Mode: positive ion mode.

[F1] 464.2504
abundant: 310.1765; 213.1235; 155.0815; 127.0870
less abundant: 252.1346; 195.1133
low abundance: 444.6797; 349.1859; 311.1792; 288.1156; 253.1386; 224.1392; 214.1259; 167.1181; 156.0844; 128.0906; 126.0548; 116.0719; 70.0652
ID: Likely NCC(=O)N1CCCC1C(=O)N1CCCC1C(=O)N1CCCC1C(=O)N1CCCC1C(=O)O or a close isomer (C22H33N5O6, [M+H]+). Class: Polypeptides. RT = 2.0 min.
Fragment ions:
70.0652 C4H8N+
126.0548 C6H8NO2+
127.0870 C6H11N2O+
155.0815 C7H11N2O2+
167.1181 C9H15N2O+
195.1133 C10H15N2O2+
213.1235 C10H17N2O3+
252.1346 C12H18N3O3+
349.1859 C17H25N4O4+
Ranked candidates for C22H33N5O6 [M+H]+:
NCC(=O)N1CCCC1C(=O)N1CCCC1C(=O)N1CCCC1C(=O)N1CCCC1C(=O)O 0.74
not listed 0.26

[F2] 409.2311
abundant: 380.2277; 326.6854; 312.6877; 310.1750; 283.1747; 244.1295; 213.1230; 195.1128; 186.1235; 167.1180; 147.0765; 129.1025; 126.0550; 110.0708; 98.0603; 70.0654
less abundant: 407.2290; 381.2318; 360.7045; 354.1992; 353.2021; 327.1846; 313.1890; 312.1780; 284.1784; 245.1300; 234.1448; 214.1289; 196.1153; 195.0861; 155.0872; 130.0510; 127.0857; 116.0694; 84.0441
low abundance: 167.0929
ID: Low-mass fragments fit 116.0694 C5H10NO2+, 70.0654 C4H8N+. Commonly read as 70.0654 (proline immonium), though other structures fit. RT = 2.2 min

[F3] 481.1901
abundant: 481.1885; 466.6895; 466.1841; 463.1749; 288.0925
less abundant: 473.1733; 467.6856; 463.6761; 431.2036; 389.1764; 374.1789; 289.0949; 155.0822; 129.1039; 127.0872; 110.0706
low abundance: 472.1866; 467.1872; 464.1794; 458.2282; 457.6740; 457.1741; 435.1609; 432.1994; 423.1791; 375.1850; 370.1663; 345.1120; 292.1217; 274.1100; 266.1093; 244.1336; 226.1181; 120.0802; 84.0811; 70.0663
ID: Low-mass fragments fit 84.0811 C5H10N+, 70.0663 C4H8N+. RT = 2.1 min

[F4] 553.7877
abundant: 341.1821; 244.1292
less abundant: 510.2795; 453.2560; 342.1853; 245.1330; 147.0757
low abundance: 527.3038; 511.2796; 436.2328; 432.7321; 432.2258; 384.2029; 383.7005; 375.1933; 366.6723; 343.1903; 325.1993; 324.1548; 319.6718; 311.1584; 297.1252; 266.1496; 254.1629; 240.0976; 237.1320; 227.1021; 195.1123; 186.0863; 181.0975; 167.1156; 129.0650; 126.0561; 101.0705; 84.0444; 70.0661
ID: Low-mass fragments fit 101.0705 C4H9N2O+, 70.0661 C4H8N+. RT = 2.1 min

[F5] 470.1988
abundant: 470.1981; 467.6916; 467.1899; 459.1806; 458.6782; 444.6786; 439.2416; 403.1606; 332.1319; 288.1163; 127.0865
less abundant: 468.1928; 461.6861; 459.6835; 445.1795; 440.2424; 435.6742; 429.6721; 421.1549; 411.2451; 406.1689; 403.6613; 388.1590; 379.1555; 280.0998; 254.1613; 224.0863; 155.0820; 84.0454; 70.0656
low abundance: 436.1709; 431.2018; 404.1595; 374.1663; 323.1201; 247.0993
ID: Low-mass fragments fit 84.0454 C4H6NO+, 70.0656 C4H8N+. Commonly read as 84.0454 (glutamate or glutamine fragment), 70.0656 (proline immonium), though other structures fit. RT = 2.1 min

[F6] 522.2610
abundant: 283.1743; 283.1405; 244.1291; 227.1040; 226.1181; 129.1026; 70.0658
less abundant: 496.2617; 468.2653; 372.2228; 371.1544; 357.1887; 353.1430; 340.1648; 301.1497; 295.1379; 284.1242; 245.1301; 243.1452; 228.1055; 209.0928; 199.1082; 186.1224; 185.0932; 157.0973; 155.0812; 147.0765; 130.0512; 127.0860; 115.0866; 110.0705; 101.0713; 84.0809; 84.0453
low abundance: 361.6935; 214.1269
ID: Low-mass fragments fit 115.0866 C5H11N2O+, 101.0713 C4H9N2O+, 84.0809 C5H10N+, 84.0453 C4H6NO+, 70.0658 C4H8N+. Commonly read as 84.0809 (lysine or pipecolate immonium), 70.0658 (proline immonium), though other structures fit. RT = 2.2 min

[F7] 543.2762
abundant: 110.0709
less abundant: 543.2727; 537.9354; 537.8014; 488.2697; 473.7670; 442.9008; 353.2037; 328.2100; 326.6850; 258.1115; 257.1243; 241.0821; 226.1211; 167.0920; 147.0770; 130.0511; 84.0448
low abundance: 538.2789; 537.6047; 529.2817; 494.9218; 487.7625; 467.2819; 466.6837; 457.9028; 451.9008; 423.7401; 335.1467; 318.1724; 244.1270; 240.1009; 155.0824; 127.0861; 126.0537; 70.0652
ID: Low-mass fragments fit 70.0652 C4H8N+. RT = 2.2 min

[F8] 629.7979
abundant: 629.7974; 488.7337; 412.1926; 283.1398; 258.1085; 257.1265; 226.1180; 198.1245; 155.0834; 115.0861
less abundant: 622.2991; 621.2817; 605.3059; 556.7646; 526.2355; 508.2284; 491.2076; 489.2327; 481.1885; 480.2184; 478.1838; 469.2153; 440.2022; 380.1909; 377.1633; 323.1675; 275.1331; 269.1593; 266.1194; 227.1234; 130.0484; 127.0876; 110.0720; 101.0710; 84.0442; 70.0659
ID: Low-mass fragments fit 115.0861 C5H11N2O+, 101.0710 C4H9N2O+, 70.0659 C4H8N+. Commonly read as 70.0659 (proline immonium), though other structures fit. RT = 2.2 min

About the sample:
Species: Homo sapiens
Instrument: maXis
This injection: material: saliva; treatment: before tooth brushing; extract: methanol; time: time point 8
Dataset: SEED - Saliva Metabolomics
Repository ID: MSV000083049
